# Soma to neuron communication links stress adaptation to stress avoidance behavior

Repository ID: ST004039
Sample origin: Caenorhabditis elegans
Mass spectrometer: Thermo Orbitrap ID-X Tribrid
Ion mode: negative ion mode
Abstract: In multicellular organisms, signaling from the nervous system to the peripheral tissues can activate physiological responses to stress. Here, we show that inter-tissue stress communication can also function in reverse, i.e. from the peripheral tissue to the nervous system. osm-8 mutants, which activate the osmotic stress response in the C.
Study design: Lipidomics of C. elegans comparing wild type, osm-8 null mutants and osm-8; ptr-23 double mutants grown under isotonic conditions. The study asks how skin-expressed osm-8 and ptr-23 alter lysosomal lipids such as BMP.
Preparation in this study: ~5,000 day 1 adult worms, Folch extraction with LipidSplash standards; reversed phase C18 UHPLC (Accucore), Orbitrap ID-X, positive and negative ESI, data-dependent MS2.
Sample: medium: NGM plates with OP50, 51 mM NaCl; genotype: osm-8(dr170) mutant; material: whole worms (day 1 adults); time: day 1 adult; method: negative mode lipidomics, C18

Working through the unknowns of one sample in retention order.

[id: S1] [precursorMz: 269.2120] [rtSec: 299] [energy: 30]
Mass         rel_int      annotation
269.212      999          precursor
101.024      163          C4H5O3-
59.014       140          C2H3O2-
105.871      124
72.993       121          C2HO3-
//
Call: Tentative composition C16H29O3-. (p = 0.87) The spectrum may be mixed.

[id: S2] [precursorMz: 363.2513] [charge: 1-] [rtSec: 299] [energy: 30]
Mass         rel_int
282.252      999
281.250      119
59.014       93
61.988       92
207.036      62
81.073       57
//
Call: Composition C20H36NaO4-; not identified further. This ion alone may not settle the call.

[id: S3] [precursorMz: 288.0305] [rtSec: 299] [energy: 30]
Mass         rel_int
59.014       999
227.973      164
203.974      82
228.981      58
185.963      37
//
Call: Candidate ion formulas, none certain: C11H12Cl2N3O2-, score 0.80. The first would be C11H13Cl2N3O2 as [M-H]-. Assuming C11H12Cl2N3O2-: peaks explained: 227.973 C8H4Cl2N3O-, 203.974 C6H4Cl2N3O-, 59.014 C2H3O2-. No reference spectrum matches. The spectrum may be mixed.

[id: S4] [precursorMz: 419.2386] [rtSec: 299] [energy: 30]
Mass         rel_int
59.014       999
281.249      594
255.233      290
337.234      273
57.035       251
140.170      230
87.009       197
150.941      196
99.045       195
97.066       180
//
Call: No formula scored well. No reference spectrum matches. The spectrum may be mixed.

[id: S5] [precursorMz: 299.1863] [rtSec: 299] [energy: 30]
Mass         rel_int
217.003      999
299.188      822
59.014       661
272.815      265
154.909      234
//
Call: Tentative composition C16H27O5-. This scan alone may not settle the call. The spectrum may be mixed.

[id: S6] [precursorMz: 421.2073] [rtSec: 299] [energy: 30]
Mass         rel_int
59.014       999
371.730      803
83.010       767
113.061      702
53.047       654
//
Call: Tentative composition C19H33O10-. The spectrum may be mixed.

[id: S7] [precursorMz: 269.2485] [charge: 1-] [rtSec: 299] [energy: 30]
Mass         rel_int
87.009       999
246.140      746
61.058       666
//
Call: Tentative composition C17H33O2-. This scan alone may not settle the call. Much of the strong signal is not assigned to this ion.

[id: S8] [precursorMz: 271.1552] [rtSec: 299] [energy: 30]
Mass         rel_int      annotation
87.009       999          C3H3O3-
271.156      587          precursor
59.014       507          C2H3O2-
73.029       432          C3H5O2-
86.105       377
//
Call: Composition C14H23O5-; not identified further. This scan alone may not settle the call. (p = 0.95) The spectrum may be mixed.

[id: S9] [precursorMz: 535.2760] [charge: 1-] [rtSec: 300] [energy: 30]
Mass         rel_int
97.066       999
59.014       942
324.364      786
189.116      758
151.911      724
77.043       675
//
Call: Tentative composition C25H43O12-. This ion alone may not settle the call. Much of the strong signal is not assigned to this ion. The spectrum may be mixed.

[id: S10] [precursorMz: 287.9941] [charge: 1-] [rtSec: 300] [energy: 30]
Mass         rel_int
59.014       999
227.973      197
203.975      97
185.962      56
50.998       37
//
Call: Precursor loses C2H4O2 to 227.973. Candidate ion formulas, none certain: C8H8N3O5P2-, score 0.41. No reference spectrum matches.

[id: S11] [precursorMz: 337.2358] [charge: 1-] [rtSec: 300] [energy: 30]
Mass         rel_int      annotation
255.233      999          C16H31O2- (C4H2O2 lost)
337.235      108          precursor
59.014       93           C2H3O2-
255.265      64
70.063       53
//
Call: Tentative composition C20H33O4-. (p = 0.54)

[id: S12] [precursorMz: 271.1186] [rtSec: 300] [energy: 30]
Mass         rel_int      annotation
271.119      999          precursor
87.009       496          C3H3O3-
227.130      312
59.014       275          C2H3O2-
173.046      267          C7H9O5- (C6H10O lost)
240.147      234
88.863       208
142.847      203
//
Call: Composition C13H19O6-; not identified further. This scan alone may not settle the call. (p = 0.96) The spectrum may be mixed.

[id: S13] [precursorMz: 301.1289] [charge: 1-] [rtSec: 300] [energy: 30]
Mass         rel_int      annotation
59.014       999          C2H3O2-
121.030      324          C7H5O2-
57.035       291          C3H5O-
301.128      230          precursor
99.045       230          C5H7O2-
69.103       207
63.073       195
146.054      179
//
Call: Tentative composition C14H21O7-. (p = 0.62) The spectrum may be mixed.

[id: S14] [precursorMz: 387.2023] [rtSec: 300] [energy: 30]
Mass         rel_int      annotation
59.014       999          C2H3O2-
387.201      363          precursor
141.017      286
87.009       230          C3H3O3-
372.366      150
144.121      150
//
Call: Tentative composition C19H31O8-. (p = 0.64) The spectrum may be mixed.

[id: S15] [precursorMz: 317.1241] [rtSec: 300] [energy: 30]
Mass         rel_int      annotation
59.014       999          C2H3O2-
99.045       533          C5H7O2-
87.009       319          C3H3O3-
113.060      185          C6H9O2-
252.065      138          C12H12O6-•
97.066       136          C6H9O-
142.164      129
//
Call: Composition C14H21O8-; not identified further. This scan alone may not settle the call. (p = 0.97) The spectrum may be mixed.
